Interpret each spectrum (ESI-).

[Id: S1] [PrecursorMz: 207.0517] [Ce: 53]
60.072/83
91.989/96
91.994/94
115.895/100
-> Tentative composition C7H11O7-. A better scan would help confirm this. Much of the strong signal is not assigned to this ion. It comes off at 19.1 min.

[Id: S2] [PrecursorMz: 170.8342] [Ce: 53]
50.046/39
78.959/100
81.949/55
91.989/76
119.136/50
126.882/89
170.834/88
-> Reads as inorganic or metal-containing ion. Estimated probability 0.80. It comes off at 19.1 min.

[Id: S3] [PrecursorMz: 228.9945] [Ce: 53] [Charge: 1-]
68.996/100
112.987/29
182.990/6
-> Tentative composition C4H3F6O4-. Estimated probability 0.84. It comes off at 19.5 min.
Assigned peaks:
- 182.990 C3HF6O2- (loss of CH2O2)
- 68.996 CF3- (loss of C3H3F3O4)

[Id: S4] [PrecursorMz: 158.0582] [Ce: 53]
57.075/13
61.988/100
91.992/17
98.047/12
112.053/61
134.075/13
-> Tentative composition C3H13NO4P-. It comes off at 19.3 min.

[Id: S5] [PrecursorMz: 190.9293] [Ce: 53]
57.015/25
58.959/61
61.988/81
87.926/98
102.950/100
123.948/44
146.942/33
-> Reads as inorganic or metal-containing ion. Estimated probability 0.80. It comes off at 19.7 min.

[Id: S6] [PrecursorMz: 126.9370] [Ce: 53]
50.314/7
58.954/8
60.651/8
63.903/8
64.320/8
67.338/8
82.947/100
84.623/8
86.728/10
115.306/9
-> Reads as inorganic or metal-containing ion. A better scan would help confirm this. Estimated probability 0.71. It comes off at 19.4 min.

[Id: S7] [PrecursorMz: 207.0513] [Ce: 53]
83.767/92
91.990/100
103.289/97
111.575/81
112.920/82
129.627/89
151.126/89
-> The ion is C7H11O7-. A better scan would help confirm this. Much of the strong signal is not assigned to this ion. It comes off at 19.7 min.

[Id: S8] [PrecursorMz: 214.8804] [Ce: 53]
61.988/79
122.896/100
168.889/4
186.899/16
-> Reads as inorganic or metal-containing ion. Estimated probability 0.80. It comes off at 19.2 min.

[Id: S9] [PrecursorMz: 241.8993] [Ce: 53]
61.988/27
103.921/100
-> Reads as inorganic or metal-containing ion. A better scan would help confirm this. Estimated probability 0.78. It comes off at 19.7 min.

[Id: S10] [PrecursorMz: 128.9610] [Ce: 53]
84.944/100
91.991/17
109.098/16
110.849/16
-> Reads as inorganic or metal-containing ion. Estimated probability 0.80. The spectrum may be mixed. It comes off at 19.5 min.

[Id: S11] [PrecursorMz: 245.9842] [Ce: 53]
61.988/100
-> Formula candidates: C4H9NO7PS- (66% of fragment height). It comes off at 19.4 min.

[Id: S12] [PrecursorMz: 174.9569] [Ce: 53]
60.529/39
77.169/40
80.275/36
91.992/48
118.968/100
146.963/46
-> Tentative composition C2H5ClO5P-. Much of the strong signal is not assigned to this ion. It comes off at 19.3 min.

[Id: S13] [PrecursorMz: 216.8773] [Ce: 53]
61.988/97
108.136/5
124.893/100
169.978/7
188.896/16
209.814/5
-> Reads as inorganic or metal-containing ion. Estimated probability 0.80. It comes off at 19.6 min.

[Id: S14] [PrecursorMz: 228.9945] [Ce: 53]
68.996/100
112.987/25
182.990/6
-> Tentative composition C4H3F6O4-. Estimated probability 0.84. It comes off at 19.1 min.
Assigned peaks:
- 182.990 C3HF6O2- (loss of CH2O2)
- 68.996 CF3- (loss of C3H3F3O4)

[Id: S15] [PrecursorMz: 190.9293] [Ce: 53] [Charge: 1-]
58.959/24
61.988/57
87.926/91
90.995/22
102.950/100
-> Reads as inorganic or metal-containing ion. Estimated probability 0.65. It comes off at 19.3 min.

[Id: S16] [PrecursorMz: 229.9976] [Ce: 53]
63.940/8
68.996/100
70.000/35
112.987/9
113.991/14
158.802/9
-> Tentative composition C4H3F6O4-. What was isolated is the M+1 isotope of that ion. Estimated probability 0.83. It comes off at 19.5 min.

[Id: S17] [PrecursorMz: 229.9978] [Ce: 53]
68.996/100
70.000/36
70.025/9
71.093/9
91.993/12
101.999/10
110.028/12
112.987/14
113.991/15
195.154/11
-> Tentative composition C4H3F6O4-. What was isolated is the M+1 isotope of that ion. It comes off at 19.1 min.

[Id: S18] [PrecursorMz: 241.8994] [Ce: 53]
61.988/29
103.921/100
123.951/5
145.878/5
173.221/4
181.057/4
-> Reads as inorganic or metal-containing ion. Estimated probability 0.65. It comes off at 19.3 min.

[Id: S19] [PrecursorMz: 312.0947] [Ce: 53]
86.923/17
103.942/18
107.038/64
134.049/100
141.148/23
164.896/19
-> Tentative composition C11H14N5O6-. Estimated probability 0.66. It comes off at 19.4 min.
Assigned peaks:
- 134.049 C7H6N2O-•
- 107.038 C6H5NO-•
Chance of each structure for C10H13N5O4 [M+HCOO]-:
- Adenosine, Nc1ncnc2c1ncn2C1OC(CO)C(O)C1O 0.30
- something else 0.70

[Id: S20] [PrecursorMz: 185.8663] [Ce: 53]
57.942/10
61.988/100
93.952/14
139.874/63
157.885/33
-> Reads as inorganic or metal-containing ion. A better scan would help confirm this. Estimated probability 0.78. It comes off at 19.4 min.

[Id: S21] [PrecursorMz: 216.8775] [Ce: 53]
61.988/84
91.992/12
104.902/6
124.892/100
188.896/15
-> Reads as inorganic or metal-containing ion. Estimated probability 0.80. It comes off at 19.1 min.

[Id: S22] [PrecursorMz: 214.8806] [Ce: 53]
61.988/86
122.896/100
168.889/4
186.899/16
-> Reads as inorganic or metal-containing ion. Estimated probability 0.80. It comes off at 19.6 min.

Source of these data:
Species: Mus musculus
MS platform: Thermo Q Exactive Orbitrap
This injection: treatment: vehicle (saline); material: duodenum intestinal content; time: 4 h after injection; sample source: Intestinal content; treatment group: Vehicle; chromatography: HILIC; Merck SeQuant ZIC-HILIC (150 x 2.1 mm, 5 µm)
Study: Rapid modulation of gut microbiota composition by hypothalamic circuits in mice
